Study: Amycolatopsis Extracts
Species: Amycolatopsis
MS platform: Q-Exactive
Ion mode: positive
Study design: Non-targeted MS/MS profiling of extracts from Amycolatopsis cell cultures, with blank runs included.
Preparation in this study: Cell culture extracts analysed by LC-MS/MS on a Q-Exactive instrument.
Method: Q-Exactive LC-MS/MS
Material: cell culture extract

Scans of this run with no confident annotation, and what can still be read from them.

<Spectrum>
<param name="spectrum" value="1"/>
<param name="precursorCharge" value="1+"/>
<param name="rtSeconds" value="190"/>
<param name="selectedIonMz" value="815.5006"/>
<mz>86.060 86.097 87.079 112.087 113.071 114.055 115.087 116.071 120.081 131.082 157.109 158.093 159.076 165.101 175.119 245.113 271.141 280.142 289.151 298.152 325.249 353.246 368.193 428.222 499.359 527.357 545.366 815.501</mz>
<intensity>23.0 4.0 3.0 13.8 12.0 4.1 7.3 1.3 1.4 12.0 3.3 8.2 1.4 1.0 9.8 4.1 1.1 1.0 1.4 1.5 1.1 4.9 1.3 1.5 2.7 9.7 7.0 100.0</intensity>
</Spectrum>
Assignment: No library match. No confident formula. Small ions: 159.076 C6H11N2O3+, 131.082 C5H11N2O2+, 120.081 C8H10N+, 116.071 C5H10NO2+, 115.087 C5H11N2O+, 114.055 C5H8NO2+, 113.071 C5H9N2O+, 86.097 C5H12N+, 86.060 C4H8NO+. Possible markers: 86.097 (leucine or isoleucine immonium).

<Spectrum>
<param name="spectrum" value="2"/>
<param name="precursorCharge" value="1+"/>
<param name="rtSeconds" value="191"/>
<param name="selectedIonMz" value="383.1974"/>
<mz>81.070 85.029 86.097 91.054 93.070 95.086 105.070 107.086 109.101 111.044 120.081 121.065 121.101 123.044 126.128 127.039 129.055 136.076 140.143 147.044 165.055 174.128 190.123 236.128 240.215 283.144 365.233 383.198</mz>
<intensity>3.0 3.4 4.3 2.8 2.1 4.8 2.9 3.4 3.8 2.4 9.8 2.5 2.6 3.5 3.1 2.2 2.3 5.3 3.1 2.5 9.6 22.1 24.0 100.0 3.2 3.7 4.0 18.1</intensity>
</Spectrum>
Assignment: Tentative composition C22H27N2O4+.
Assigned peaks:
- 383.198 = precursor
- 236.128 = C13H18NO3+
- 190.123 = C12H16NO+
- 174.128 = C12H16N+
- 165.055 = C9H9O3+
- 136.076 = C8H10NO+
- 120.081 = C8H10N+
- 95.086 = C7H11+
- 86.097 = C5H12N+

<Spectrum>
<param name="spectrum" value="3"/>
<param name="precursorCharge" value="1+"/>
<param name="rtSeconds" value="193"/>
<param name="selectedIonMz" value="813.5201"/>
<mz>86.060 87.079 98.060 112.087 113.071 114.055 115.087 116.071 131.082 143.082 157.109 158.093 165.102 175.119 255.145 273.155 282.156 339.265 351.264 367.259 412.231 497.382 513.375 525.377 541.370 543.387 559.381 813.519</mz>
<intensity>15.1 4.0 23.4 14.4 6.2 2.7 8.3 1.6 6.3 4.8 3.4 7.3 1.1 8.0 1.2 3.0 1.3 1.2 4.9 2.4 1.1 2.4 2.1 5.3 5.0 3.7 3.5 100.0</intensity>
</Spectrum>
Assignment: Tentative composition C37H69N10O10+.
Assigned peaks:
- 813.519 = precursor
- 351.264 = C20H35N2O3+
- 339.265 = C19H35N2O3+
- 273.155 = C11H21N4O4+
- 175.119 = C6H15N4O2+
- 165.102 = C9H13N2O+
- 158.093 = C6H12N3O2+
- 157.109 = C6H13N4O+
- 143.082 = C6H11N2O2+
- 131.082 = C5H11N2O2+
- 116.071 = C5H10NO2+
- 115.087 = C5H11N2O+
- 114.055 = C5H8NO2+
- 113.071 = C5H9N2O+
- 112.087 = C5H10N3+
- 98.060 = C5H8NO+
- 86.060 = C4H8NO+

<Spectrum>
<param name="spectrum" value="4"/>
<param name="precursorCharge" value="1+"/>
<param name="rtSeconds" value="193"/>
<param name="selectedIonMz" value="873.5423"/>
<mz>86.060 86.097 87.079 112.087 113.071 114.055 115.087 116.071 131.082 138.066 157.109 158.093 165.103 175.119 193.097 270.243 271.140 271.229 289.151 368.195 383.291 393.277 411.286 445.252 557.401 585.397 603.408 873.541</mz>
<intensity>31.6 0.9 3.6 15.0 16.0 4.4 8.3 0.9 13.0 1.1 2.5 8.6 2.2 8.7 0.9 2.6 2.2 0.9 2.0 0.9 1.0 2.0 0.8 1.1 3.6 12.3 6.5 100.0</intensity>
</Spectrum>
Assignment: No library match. No confident formula. Small ions: 131.082 C5H11N2O2+, 115.087 C5H11N2O+, 114.055 C5H8NO2+, 113.071 C5H9N2O+, 86.060 C4H8NO+.

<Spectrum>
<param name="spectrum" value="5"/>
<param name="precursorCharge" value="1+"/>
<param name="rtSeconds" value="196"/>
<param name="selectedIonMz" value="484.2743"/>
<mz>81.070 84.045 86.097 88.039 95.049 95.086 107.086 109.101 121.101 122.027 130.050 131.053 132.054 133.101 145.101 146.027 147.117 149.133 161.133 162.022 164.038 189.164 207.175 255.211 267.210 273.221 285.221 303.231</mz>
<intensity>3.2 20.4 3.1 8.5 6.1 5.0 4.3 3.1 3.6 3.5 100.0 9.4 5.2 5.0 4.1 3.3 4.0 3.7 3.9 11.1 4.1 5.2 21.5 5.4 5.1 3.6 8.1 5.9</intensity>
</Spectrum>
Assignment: Tentative composition C25H42NO6S+.
Assigned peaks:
- 303.231 = C20H31O2+
- 285.221 = C20H29O+
- 267.210 = C20H27+
- 255.211 = C19H27+
- 207.175 = C14H23O+
- 189.164 = C14H21+
- 164.038 = C5H10NO3S+
- 162.022 = C5H8NO3S+
- 145.101 = C11H13+
- 133.101 = C10H13+
- 130.050 = C5H8NO3+
- 107.086 = C8H11+
- 95.086 = C7H11+
- 95.049 = C6H7O+
- 88.039 = C3H6NO2+
- 84.045 = C4H6NO+

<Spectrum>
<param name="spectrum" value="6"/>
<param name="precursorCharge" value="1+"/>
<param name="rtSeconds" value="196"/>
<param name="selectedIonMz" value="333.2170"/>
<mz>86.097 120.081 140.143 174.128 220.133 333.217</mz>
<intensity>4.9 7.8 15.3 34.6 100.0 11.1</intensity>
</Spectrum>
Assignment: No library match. Candidate ion formulas, none certain: C19H29N2O3+ 0.90. The first would be C19H28N2O3 as [M+H]+. Assuming C19H29N2O3+: assigned ions: 220.133 C13H18NO2+, 174.128 C12H16N+, 140.143 C9H18N+, 120.081 C8H10N+, 86.097 C5H12N+.

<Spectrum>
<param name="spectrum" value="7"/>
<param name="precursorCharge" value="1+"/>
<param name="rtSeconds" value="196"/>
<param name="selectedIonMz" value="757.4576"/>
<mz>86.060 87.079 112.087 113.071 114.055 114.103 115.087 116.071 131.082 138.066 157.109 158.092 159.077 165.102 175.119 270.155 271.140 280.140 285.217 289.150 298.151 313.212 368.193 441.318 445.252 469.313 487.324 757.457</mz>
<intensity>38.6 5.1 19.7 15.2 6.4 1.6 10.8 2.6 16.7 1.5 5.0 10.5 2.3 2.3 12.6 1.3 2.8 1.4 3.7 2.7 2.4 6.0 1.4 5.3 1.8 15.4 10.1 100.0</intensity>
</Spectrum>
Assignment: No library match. No confident formula. Small ions: 159.077 C6H11N2O3+, 131.082 C5H11N2O2+, 116.071 C5H10NO2+, 115.087 C5H11N2O+, 114.055 C5H8NO2+, 113.071 C5H9N2O+, 86.060 C4H8NO+.

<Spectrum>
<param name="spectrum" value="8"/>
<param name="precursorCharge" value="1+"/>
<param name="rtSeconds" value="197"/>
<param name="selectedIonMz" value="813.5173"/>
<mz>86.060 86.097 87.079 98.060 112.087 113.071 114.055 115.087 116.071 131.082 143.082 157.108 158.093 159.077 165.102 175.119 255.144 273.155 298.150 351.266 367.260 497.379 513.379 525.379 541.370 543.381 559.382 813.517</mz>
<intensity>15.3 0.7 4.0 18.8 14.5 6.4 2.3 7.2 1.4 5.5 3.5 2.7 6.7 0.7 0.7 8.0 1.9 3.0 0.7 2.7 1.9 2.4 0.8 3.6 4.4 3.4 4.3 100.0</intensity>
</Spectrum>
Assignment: Tentative composition C37H69N10O10+.
Assigned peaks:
- 813.517 = precursor
- 351.266 = C20H35N2O3+
- 175.119 = C6H15N4O2+
- 158.093 = C6H12N3O2+
- 157.108 = C6H13N4O+
- 143.082 = C6H11N2O2+
- 131.082 = C5H11N2O2+
- 116.071 = C5H10NO2+
- 115.087 = C5H11N2O+
- 114.055 = C5H8NO2+
- 113.071 = C5H9N2O+
- 112.087 = C5H10N3+
- 98.060 = C5H8NO+
- 86.060 = C4H8NO+

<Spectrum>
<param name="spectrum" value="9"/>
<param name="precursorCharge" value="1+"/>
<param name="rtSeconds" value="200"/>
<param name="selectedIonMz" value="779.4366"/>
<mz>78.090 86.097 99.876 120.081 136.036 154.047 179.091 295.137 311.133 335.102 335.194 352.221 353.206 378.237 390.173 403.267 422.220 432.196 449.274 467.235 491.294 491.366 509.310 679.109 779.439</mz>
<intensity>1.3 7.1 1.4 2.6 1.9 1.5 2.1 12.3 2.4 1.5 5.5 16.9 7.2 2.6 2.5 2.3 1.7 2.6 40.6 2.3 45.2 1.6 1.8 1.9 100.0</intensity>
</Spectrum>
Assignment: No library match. No confident formula. Small ions: 120.081 C8H10N+, 86.097 C5H12N+. Possible markers: 86.097 (leucine or isoleucine immonium).

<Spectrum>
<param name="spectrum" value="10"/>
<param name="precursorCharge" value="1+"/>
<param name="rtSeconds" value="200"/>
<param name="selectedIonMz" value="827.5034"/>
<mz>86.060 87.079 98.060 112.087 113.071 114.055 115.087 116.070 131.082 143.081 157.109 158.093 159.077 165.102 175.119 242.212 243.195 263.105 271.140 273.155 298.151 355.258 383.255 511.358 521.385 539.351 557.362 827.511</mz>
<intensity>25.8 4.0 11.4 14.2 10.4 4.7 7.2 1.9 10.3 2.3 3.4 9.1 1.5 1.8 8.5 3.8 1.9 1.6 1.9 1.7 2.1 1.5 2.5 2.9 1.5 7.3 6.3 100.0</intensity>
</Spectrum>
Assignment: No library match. No confident formula. Small ions: 159.077 C6H11N2O3+, 143.081 C6H11N2O2+, 131.082 C5H11N2O2+, 116.070 C5H10NO2+, 115.087 C5H11N2O+, 114.055 C5H8NO2+, 113.071 C5H9N2O+, 86.060 C4H8NO+.

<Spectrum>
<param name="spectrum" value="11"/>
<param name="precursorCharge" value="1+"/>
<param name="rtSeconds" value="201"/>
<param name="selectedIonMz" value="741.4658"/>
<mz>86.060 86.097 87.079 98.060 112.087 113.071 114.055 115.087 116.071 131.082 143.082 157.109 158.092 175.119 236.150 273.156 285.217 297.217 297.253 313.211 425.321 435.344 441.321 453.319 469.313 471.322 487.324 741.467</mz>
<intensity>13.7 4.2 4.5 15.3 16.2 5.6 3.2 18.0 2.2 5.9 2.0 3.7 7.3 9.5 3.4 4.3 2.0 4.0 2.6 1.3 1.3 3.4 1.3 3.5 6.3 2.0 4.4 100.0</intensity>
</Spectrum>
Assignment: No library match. No confident formula. Small ions: 143.082 C6H11N2O2+, 131.082 C5H11N2O2+, 116.071 C5H10NO2+, 115.087 C5H11N2O+, 114.055 C5H8NO2+, 113.071 C5H9N2O+, 86.097 C5H12N+, 86.060 C4H8NO+. Possible markers: 86.097 (leucine or isoleucine immonium).

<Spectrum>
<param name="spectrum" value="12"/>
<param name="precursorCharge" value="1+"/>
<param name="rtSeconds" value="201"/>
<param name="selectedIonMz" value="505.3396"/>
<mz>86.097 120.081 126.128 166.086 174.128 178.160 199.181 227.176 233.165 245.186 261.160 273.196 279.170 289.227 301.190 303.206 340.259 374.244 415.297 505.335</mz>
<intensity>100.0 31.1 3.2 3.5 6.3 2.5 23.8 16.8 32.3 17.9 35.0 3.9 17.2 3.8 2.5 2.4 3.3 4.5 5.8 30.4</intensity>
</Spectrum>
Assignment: [M+H]+ of C27H44N4O5; a weak lead is CC(C)CC(N)C(=O)NC(CC(C)C)C(=O)NC(CC(C)C)C(=O)NC(Cc1ccccc1)C(=O)O or something close to it. Class: Polypeptides.
Assigned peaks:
- 505.335 = precursor
- 415.297 = C25H39N2O3+ (loss of C2H6N2O2)
- 374.244 = C21H32N3O3+
- 279.170 = C15H23N2O3+
- 261.160 = C15H21N2O2+
- 245.186 = C12H25N2O3+
- 233.165 = C14H21N2O+
- 227.176 = C12H23N2O2+
- 199.181 = C11H23N2O+
- 174.128 = C12H16N+
- 120.081 = C8H10N+
- 86.097 = C5H12N+
Candidates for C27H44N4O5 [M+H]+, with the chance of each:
- CC(C)CC(N)C(=O)NC(CC(C)C)C(=O)NC(CC(C)C)C(=O)NC(Cc1ccccc1)C(=O)O 0.15
- CCC(C)C(N)C(=O)NC(C(=O)NC(C(=O)NC(Cc1ccccc1)C(=O)O)C(C)CC)C(C)CC 0.06
- other 0.79

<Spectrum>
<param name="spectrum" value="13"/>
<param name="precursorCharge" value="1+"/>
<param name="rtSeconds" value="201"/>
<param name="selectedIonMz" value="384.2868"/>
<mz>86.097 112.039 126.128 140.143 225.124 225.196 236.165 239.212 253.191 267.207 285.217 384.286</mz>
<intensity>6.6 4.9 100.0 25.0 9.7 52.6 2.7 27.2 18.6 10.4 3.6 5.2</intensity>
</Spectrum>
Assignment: C20H38N3O4+; most likely C20H37N3O4 as [M+H]+. No structure assigned.
Assigned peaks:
- 384.286 = precursor
- 267.207 = C15H27N2O2+
- 253.191 = C14H25N2O2+
- 239.212 = C14H27N2O+
- 225.196 = C13H25N2O+
- 225.124 = C11H17N2O3+
- 140.143 = C9H18N+
- 126.128 = C8H16N+
- 112.039 = C5H6NO2+
- 86.097 = C5H12N+

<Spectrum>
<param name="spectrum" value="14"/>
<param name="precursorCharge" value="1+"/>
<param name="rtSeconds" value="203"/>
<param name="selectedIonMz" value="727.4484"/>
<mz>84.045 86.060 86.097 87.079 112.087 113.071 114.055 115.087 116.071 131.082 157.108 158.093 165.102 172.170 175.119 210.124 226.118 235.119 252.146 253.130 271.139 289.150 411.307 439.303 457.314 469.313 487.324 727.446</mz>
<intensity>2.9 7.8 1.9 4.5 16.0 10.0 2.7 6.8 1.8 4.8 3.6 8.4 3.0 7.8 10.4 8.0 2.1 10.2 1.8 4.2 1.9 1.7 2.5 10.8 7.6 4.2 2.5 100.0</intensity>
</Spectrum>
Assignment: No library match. No confident formula. Small ions: 131.082 C5H11N2O2+, 116.071 C5H10NO2+, 115.087 C5H11N2O+, 114.055 C5H8NO2+, 113.071 C5H9N2O+, 86.097 C5H12N+, 86.060 C4H8NO+, 84.045 C4H6NO+. Possible markers: 84.045 (glutamate or glutamine fragment).

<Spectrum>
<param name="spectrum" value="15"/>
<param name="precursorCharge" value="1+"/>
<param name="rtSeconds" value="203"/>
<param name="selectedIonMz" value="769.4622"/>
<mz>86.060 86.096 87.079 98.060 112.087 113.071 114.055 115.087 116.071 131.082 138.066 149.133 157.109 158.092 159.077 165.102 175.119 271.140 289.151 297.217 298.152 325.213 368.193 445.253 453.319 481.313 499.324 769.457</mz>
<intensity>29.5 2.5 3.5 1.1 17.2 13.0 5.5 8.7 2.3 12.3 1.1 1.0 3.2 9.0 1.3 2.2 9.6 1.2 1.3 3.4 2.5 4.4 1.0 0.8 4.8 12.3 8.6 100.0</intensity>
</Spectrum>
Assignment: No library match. No confident formula. Small ions: 131.082 C5H11N2O2+, 116.071 C5H10NO2+, 115.087 C5H11N2O+, 114.055 C5H8NO2+, 113.071 C5H9N2O+, 86.096 C5H12N+, 86.060 C4H8NO+.
